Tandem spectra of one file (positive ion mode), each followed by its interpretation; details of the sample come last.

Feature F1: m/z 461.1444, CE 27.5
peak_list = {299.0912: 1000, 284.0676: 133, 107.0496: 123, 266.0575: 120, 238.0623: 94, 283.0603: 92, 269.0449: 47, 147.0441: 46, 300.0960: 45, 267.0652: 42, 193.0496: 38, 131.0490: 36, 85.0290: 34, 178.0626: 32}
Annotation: [M+H]+ of C23H24O10; a weak lead is 6,4'-Dimethoxyisoflavone-7-glucoside, COc1ccc(-c2coc3cc(OC4OC(CO)C(O)C(O)C4O)c(OC)cc3c2=O)cc1 or something close to it. Estimated probability 0.56.
Fragment ions: 299.0912 = C17H15O5+ | 284.0676 = C16H12O5+• | 283.0603 = C16H11O5+ | 269.0449 = C15H9O5+ | 267.0652 = C16H11O4+ | 266.0575 = C16H10O4+• | 147.0441 = C9H7O2+ | 107.0496 = C7H7O+

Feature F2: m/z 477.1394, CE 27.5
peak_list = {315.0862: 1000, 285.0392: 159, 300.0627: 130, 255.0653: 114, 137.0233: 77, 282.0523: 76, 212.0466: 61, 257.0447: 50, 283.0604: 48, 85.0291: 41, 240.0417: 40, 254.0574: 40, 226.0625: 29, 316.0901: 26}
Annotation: [M+H]+ of C23H24O11; a weak lead is COc1ccc(-c2coc3cc(OC4OC(CO)C(O)C(O)C4O)c(OC)cc3c2=O)cc1O or something close to it. Class: Isoflavonoids. Estimated probability 0.51.
Fragment ions: 315.0862 = C17H15O6+ | 300.0627 = C16H12O6+• | 285.0392 = C15H9O6+ | 283.0604 = C16H11O5+ | 257.0447 = C14H9O5+ | 255.0653 = C15H11O4+ | 137.0233 = C7H5O3+ | 85.0291 = C4H5O2+

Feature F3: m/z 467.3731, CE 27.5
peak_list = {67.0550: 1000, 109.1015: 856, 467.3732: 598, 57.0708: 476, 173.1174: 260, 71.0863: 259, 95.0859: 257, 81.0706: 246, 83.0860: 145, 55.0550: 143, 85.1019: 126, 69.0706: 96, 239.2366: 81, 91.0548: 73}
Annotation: Tentative composition C28H51O5+. Estimated probability 0.81.
Fragment ions: 467.3732 = C28H51O5+ precursor | 239.2366 = C16H31O+ | 173.1174 = C9H17O3+ | 109.1015 = C8H13+ | 95.0859 = C7H11+ | 91.0548 = C7H7+ | 85.1019 = C6H13+ | 83.0860 = C6H11+ | 81.0706 = C6H9+ | 71.0863 = C5H11+ | 69.0706 = C5H9+ | 67.0550 = C5H7+ | 57.0708 = C4H9+ | 55.0550 = C4H7+

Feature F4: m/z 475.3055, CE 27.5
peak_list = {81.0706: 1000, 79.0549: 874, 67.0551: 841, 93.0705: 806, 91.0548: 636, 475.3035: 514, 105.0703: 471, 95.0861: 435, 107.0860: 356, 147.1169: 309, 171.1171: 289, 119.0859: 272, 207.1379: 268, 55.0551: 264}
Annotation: Tentative composition C28H43O6+. Estimated probability 0.59.
Fragment ions: 475.3035 = C28H43O6+ precursor | 207.1379 = C13H19O2+ | 171.1171 = C13H15+ | 147.1169 = C11H15+ | 119.0859 = C9H11+ | 107.0860 = C8H11+ | 105.0703 = C8H9+ | 95.0861 = C7H11+ | 93.0705 = C7H9+ | 91.0548 = C7H7+ | 81.0706 = C6H9+ | 79.0549 = C6H7+ | 67.0551 = C5H7+ | 55.0551 = C4H7+

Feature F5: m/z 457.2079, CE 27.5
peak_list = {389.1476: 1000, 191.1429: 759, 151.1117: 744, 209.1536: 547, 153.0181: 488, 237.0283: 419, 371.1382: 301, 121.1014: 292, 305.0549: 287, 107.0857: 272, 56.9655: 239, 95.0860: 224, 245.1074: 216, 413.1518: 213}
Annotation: Fragments with one fitting formula: 151.1117 C10H15O+, 121.1014 C9H13+, 107.0857 C8H11+, 95.0860 C7H11+.

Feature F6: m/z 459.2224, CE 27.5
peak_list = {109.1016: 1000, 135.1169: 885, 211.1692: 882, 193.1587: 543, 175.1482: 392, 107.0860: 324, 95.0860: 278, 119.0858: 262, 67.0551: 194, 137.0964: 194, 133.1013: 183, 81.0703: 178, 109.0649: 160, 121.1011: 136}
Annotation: [M+H]+ of C22H34O10; a weak lead is CC1=CC(=O)CC(C)(C)C1CCC(C)OC1OC(COC(=O)CC(=O)O)C(O)C(O)C1O or something close to it. Class: Fatty Acyls. Estimated probability 0.67.
Fragment ions: 211.1692 = C13H23O2+ | 193.1587 = C13H21O+ | 175.1482 = C13H19+ | 137.0964 = C9H13O+ | 135.1169 = C10H15+ | 133.1013 = C10H13+ | 121.1011 = C9H13+ | 119.0858 = C9H11+ | 109.1016 = C8H13+ | 109.0649 = C7H9O+ | 107.0860 = C8H11+ | 95.0860 = C7H11+ | 81.0703 = C6H9+ | 67.0551 = C5H7+
Structure candidates for C22H34O10 [M+H]+, most likely first: CC1=CC(=O)CC(C)(C)C1CCC(C)OC1OC(COC(=O)CC(=O)O)C(O)C(O)C1O, p=0.67 | something else, p=0.33

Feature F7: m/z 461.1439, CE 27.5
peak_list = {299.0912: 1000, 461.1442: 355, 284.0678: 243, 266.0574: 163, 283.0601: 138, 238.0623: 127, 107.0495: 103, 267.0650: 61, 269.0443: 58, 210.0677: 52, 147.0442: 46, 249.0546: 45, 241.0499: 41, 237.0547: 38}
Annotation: [M+H]+ of C23H24O10; a weak lead is 6,4'-Dimethoxyisoflavone-7-glucoside, COc1ccc(-c2coc3cc(OC4OC(CO)C(O)C(O)C4O)c(OC)cc3c2=O)cc1 or something close to it. Estimated probability 0.58.
Fragment ions: 461.1442 = C23H25O10+ precursor | 299.0912 = C17H15O5+ | 284.0678 = C16H12O5+• | 283.0601 = C16H11O5+ | 269.0443 = C15H9O5+ | 267.0650 = C16H11O4+ | 266.0574 = C16H10O4+• | 249.0546 = C16H9O3+ | 241.0499 = C14H9O4+ | 238.0623 = C15H10O3+• | 147.0442 = C9H7O2+ | 107.0495 = C7H7O+

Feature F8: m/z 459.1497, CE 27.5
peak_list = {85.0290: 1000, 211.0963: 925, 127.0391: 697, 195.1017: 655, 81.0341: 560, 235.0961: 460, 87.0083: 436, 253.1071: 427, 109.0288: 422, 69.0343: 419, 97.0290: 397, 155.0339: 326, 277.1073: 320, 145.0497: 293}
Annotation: Ion C20H27O12+, likely [M+H]+ of C20H26O12; structure open. Estimated probability 0.85.
Fragment ions: 277.1073 = C15H17O5+ | 253.1071 = C13H17O5+ | 235.0961 = C13H15O4+ | 211.0963 = C11H15O4+ | 195.1017 = C11H15O3+ | 155.0339 = C7H7O4+ | 145.0497 = C6H9O4+ | 127.0391 = C6H7O3+ | 109.0288 = C6H5O2+ | 97.0290 = C5H5O2+ | 87.0083 = C3H3O3+ | 85.0290 = C4H5O2+ | 81.0341 = C5H5O+ | 69.0343 = C4H5O+

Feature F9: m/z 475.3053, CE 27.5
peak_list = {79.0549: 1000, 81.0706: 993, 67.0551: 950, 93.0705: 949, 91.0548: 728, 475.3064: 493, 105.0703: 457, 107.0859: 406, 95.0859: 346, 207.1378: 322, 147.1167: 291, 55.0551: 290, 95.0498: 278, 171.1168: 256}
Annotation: Tentative composition C28H43O6+. Estimated probability 0.59.
Fragment ions: 475.3064 = C28H43O6+ precursor | 207.1378 = C13H19O2+ | 171.1168 = C13H15+ | 147.1167 = C11H15+ | 107.0859 = C8H11+ | 105.0703 = C8H9+ | 95.0859 = C7H11+ | 95.0498 = C6H7O+ | 93.0705 = C7H9+ | 91.0548 = C7H7+ | 81.0706 = C6H9+ | 79.0549 = C6H7+ | 67.0551 = C5H7+ | 55.0551 = C4H7+

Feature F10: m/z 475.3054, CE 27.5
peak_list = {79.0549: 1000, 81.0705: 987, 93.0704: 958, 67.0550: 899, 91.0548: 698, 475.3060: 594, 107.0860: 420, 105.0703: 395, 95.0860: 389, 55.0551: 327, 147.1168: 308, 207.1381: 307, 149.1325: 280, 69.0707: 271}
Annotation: Tentative composition C28H43O6+. Estimated probability 0.59.
Fragment ions: 475.3060 = C28H43O6+ precursor | 207.1381 = C13H19O2+ | 149.1325 = C11H17+ | 147.1168 = C11H15+ | 107.0860 = C8H11+ | 105.0703 = C8H9+ | 95.0860 = C7H11+ | 93.0704 = C7H9+ | 91.0548 = C7H7+ | 81.0705 = C6H9+ | 79.0549 = C6H7+ | 69.0707 = C5H9+ | 67.0550 = C5H7+ | 55.0551 = C4H7+

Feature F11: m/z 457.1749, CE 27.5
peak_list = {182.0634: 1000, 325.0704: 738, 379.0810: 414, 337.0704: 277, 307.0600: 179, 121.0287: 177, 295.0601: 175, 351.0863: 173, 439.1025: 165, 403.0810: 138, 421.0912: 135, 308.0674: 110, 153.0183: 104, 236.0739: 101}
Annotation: Unknown.

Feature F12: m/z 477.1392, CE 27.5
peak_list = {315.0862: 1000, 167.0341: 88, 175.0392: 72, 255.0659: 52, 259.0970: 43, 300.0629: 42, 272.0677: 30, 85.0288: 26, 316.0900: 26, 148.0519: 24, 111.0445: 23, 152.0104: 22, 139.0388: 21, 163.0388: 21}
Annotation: [M+H]+ of C23H24O11; a weak lead is COc1ccc(-c2coc3cc(OC4OC(CO)C(O)C(O)C4O)c(OC)cc3c2=O)cc1O or something close to it. Class: Isoflavonoids. Estimated probability 0.51.
Fragment ions: 315.0862 = C17H15O6+ | 259.0970 = C15H15O4+ | 255.0659 = C15H11O4+ | 175.0392 = C10H7O3+ | 167.0341 = C8H7O4+

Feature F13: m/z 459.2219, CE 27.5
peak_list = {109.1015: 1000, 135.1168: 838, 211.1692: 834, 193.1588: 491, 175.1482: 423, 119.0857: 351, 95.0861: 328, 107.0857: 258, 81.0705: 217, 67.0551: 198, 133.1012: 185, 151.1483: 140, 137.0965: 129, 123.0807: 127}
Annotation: [M+H]+ of C22H34O10; a weak lead is CC1=CC(=O)CC(C)(C)C1CCC(C)OC1OC(COC(=O)CC(=O)O)C(O)C(O)C1O or something close to it. Class: Fatty Acyls. Estimated probability 0.68.
Fragment ions: 211.1692 = C13H23O2+ | 193.1588 = C13H21O+ | 175.1482 = C13H19+ | 151.1483 = C11H19+ | 137.0965 = C9H13O+ | 135.1168 = C10H15+ | 133.1012 = C10H13+ | 123.0807 = C8H11O+ | 119.0857 = C9H11+ | 109.1015 = C8H13+ | 107.0857 = C8H11+ | 95.0861 = C7H11+ | 81.0705 = C6H9+ | 67.0551 = C5H7+
Structure candidates for C22H34O10 [M+H]+, most likely first: CC1=CC(=O)CC(C)(C)C1CCC(C)OC1OC(COC(=O)CC(=O)O)C(O)C(O)C1O, p=0.68 | something else, p=0.32

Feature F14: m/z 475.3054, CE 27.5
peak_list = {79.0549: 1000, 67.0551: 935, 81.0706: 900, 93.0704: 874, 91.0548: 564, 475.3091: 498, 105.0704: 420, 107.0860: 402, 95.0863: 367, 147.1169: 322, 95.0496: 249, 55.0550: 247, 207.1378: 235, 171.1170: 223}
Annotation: Tentative composition C28H43O6+. Estimated probability 0.59.
Fragment ions: 475.3091 = C28H43O6+ precursor | 207.1378 = C13H19O2+ | 171.1170 = C13H15+ | 147.1169 = C11H15+ | 107.0860 = C8H11+ | 105.0704 = C8H9+ | 95.0863 = C7H11+ | 95.0496 = C6H7O+ | 93.0704 = C7H9+ | 91.0548 = C7H7+ | 81.0706 = C6H9+ | 79.0549 = C6H7+ | 67.0551 = C5H7+ | 55.0550 = C4H7+

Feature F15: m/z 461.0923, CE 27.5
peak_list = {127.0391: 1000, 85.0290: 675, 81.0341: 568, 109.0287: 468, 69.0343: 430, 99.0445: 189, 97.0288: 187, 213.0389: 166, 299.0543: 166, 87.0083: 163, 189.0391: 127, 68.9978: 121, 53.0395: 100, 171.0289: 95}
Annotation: Tentative composition C18H21O14+. Estimated probability 0.75.
Fragment ions: 299.0543 = C16H11O6+ | 213.0389 = C9H9O6+ | 189.0391 = C7H9O6+ | 171.0289 = C7H7O5+ | 127.0391 = C6H7O3+ | 109.0287 = C6H5O2+ | 99.0445 = C5H7O2+ | 97.0288 = C5H5O2+ | 87.0083 = C3H3O3+ | 85.0290 = C4H5O2+ | 81.0341 = C5H5O+ | 69.0343 = C4H5O+ | 68.9978 = C3HO2+ | 53.0395 = C4H5+

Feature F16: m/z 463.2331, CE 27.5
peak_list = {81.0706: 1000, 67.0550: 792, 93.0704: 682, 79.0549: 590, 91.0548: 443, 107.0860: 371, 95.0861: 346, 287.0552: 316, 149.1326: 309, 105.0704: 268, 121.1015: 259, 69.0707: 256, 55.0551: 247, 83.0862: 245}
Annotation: Tentative composition C25H35O8+. Estimated probability 0.84.
Fragment ions: 149.1326 = C11H17+ | 121.1015 = C9H13+ | 107.0860 = C8H11+ | 105.0704 = C8H9+ | 95.0861 = C7H11+ | 93.0704 = C7H9+ | 91.0548 = C7H7+ | 83.0862 = C6H11+ | 81.0706 = C6H9+ | 79.0549 = C6H7+ | 69.0707 = C5H9+ | 67.0550 = C5H7+ | 55.0551 = C4H7+

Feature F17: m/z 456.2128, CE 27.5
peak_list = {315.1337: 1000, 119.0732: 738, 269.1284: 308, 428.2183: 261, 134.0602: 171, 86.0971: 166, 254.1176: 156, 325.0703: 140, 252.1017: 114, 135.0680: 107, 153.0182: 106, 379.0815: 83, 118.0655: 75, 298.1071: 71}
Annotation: [M+H]+ of C24H29N3O6; a weak lead is Renieramide, CC(C)CC1NC(=O)C(N)Cc2ccc(O)c(c2)Oc2ccc(cc2)CC(C(=O)O)NC1=O or something close to it. Class: Carboxylic acids and derivatives. Estimated probability 0.51.
Fragment ions: 428.2183 = C23H30N3O5+ | 325.0703 = C18H13O6+ | 315.1337 = C17H19N2O4+ | 298.1071 = C17H16NO4+ | 269.1284 = C16H17N2O2+ | 254.1176 = C16H16NO2+ | 252.1017 = C16H14NO2+ | 153.0182 = C7H5O4+ | 135.0680 = C8H9NO+• | 134.0602 = C8H8NO+ | 119.0732 = C8H9N+• | 118.0655 = C8H8N+ | 86.0971 = C5H12N+
Structure candidates for C24H29N3O6 [M+H]+, most likely first: Renieramide, CC(C)CC1NC(=O)C(N)Cc2ccc(O)c(c2)Oc2ccc(cc2)CC(C(=O)O)NC1=O, p=0.35 | CCC(C)C1NC(=O)C(N)Cc2ccc(O)c(c2)Oc2ccc(cc2)CC(C(=O)O)NC1=O (in silico), p=0.07 | something else, p=0.58

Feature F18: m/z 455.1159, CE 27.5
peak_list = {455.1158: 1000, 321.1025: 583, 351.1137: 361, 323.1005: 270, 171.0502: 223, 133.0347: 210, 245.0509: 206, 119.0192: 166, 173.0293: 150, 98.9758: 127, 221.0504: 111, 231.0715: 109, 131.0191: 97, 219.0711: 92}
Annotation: Unassigned.

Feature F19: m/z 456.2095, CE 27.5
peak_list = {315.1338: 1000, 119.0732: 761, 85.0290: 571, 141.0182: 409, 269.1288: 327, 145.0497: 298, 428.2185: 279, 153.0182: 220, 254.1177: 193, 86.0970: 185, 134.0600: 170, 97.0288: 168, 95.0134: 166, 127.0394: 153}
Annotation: Fragments with one fitting formula: 145.0497 C6H9O4+, 141.0182 C6H5O4+, 127.0394 C6H7O3+, 97.0288 C5H5O2+.

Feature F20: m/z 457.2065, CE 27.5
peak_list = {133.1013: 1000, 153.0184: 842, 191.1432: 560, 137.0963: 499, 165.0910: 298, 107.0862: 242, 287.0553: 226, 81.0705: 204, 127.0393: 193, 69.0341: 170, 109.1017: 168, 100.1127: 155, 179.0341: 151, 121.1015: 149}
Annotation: Losses from the precursor: C12H20O10 to 133.1013. Fragments with one fitting formula: 165.0910 C10H13O2+, 137.0963 C9H13O+, 133.1013 C10H13+, 127.0393 C6H7O3+, 121.1015 C9H13+, 109.1017 C8H13+.

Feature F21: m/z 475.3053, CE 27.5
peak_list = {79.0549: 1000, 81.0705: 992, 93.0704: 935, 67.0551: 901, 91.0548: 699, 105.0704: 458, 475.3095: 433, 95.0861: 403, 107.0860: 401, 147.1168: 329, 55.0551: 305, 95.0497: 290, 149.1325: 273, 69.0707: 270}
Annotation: Tentative composition C28H43O6+. Estimated probability 0.59.
Fragment ions: 475.3095 = C28H43O6+ precursor | 149.1325 = C11H17+ | 147.1168 = C11H15+ | 107.0860 = C8H11+ | 105.0704 = C8H9+ | 95.0861 = C7H11+ | 95.0497 = C6H7O+ | 93.0704 = C7H9+ | 91.0548 = C7H7+ | 81.0705 = C6H9+ | 79.0549 = C6H7+ | 69.0707 = C5H9+ | 67.0551 = C5H7+ | 55.0551 = C4H7+

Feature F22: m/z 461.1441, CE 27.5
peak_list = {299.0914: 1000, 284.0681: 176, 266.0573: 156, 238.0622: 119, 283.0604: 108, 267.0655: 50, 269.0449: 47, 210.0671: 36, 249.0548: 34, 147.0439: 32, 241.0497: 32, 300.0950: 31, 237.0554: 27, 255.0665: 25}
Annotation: [M+H]+ of C23H24O10; a weak lead is 6,4'-Dimethoxyisoflavone-7-glucoside, COc1ccc(-c2coc3cc(OC4OC(CO)C(O)C(O)C4O)c(OC)cc3c2=O)cc1 or something close to it. Estimated probability 0.58.
Fragment ions: 299.0914 = C17H15O5+ | 284.0681 = C16H12O5+• | 283.0604 = C16H11O5+ | 269.0449 = C15H9O5+ | 267.0655 = C16H11O4+ | 266.0573 = C16H10O4+• | 238.0622 = C15H10O3+•

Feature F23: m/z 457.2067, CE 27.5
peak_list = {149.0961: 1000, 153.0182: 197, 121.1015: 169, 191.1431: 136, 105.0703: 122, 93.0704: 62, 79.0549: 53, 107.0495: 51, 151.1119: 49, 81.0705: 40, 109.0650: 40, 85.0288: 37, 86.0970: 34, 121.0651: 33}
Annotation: Tentative composition C22H33O10+. Estimated probability 0.88.
Fragment ions: 191.1431 = C13H19O+ | 153.0182 = C7H5O4+ | 151.1119 = C10H15O+ | 149.0961 = C10H13O+ | 121.1015 = C9H13+ | 109.0650 = C7H9O+ | 107.0495 = C7H7O+ | 105.0703 = C8H9+ | 93.0704 = C7H9+ | 81.0705 = C6H9+ | 79.0549 = C6H7+

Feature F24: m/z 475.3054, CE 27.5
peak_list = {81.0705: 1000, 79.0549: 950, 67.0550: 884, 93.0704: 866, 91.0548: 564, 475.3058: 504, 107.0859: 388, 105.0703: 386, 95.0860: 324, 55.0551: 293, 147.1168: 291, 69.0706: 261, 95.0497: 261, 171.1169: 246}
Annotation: Tentative composition C28H43O6+. Estimated probability 0.59.
Fragment ions: 475.3058 = C28H43O6+ precursor | 171.1169 = C13H15+ | 147.1168 = C11H15+ | 107.0859 = C8H11+ | 105.0703 = C8H9+ | 95.0860 = C7H11+ | 95.0497 = C6H7O+ | 93.0704 = C7H9+ | 91.0548 = C7H7+ | 81.0705 = C6H9+ | 79.0549 = C6H7+ | 69.0706 = C5H9+ | 67.0550 = C5H7+ | 55.0551 = C4H7+

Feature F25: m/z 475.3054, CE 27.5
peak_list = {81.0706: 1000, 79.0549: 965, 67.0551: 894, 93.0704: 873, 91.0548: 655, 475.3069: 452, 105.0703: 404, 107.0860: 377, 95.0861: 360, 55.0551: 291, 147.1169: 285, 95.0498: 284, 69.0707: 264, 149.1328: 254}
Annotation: Tentative composition C28H43O6+. Estimated probability 0.59.
Fragment ions: 475.3069 = C28H43O6+ precursor | 149.1328 = C11H17+ | 147.1169 = C11H15+ | 107.0860 = C8H11+ | 105.0703 = C8H9+ | 95.0861 = C7H11+ | 95.0498 = C6H7O+ | 93.0704 = C7H9+ | 91.0548 = C7H7+ | 81.0706 = C6H9+ | 79.0549 = C6H7+ | 69.0707 = C5H9+ | 67.0551 = C5H7+ | 55.0551 = C4H7+

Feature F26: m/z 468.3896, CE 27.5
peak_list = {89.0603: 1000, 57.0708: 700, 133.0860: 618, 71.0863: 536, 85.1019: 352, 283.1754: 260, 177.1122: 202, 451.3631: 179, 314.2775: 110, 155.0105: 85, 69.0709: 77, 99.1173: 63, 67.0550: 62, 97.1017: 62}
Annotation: [M+NH4]+ of C24H50O7; a weak lead is Hexaethylene glycol monododecyl ether, CCCCCCCCCCCCOCCOCCOCCOCCOCCOCCO or something close to it. Class: Organooxygen compounds. Estimated probability 0.56.
Fragment ions: 451.3631 = C24H51O7+ | 283.1754 = C12H27O7+ | 99.1173 = C7H15+ | 97.1017 = C7H13+ | 85.1019 = C6H13+ | 71.0863 = C5H11+ | 67.0550 = C5H7+ | 57.0708 = C4H9+
Structure candidates for C24H50O7 [M+NH4]+, most likely first: Hexaethylene glycol monododecyl ether, CCCCCCCCCCCCOCCOCCOCCOCCOCCOCCO, p=0.56 | something else, p=0.44

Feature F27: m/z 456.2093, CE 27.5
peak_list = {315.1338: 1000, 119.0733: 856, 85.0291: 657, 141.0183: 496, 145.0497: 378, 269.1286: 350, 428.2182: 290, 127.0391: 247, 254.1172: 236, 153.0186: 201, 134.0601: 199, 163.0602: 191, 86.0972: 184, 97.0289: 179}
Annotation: Fragments with one fitting formula: 163.0602 C6H11O5+, 145.0497 C6H9O4+, 141.0183 C6H5O4+, 127.0391 C6H7O3+, 97.0289 C5H5O2+. Often a marker: 163.0602 (hexose oxonium); isomers are possible.

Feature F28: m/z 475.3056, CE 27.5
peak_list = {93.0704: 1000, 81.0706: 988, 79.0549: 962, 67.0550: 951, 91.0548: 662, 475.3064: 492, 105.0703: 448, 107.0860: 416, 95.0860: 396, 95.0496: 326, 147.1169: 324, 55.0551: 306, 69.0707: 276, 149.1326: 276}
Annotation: Tentative composition C28H43O6+. Estimated probability 0.59.
Fragment ions: 475.3064 = C28H43O6+ precursor | 149.1326 = C11H17+ | 147.1169 = C11H15+ | 107.0860 = C8H11+ | 105.0703 = C8H9+ | 95.0860 = C7H11+ | 95.0496 = C6H7O+ | 93.0704 = C7H9+ | 91.0548 = C7H7+ | 81.0706 = C6H9+ | 79.0549 = C6H7+ | 69.0707 = C5H9+ | 67.0550 = C5H7+ | 55.0551 = C4H7+

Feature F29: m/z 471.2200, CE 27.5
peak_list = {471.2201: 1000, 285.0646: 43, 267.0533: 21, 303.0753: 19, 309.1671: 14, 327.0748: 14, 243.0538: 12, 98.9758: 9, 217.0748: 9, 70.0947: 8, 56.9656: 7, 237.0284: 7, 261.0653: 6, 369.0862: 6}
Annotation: Losses from the precursor: C6H10O5 to 309.1671.

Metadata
Organism listed for the study: Indigofera bungeana
Acquired on: Q Exactive
Dataset: Reference metabolome of Indigofera bungeana, several tissues, redundant spectra removed
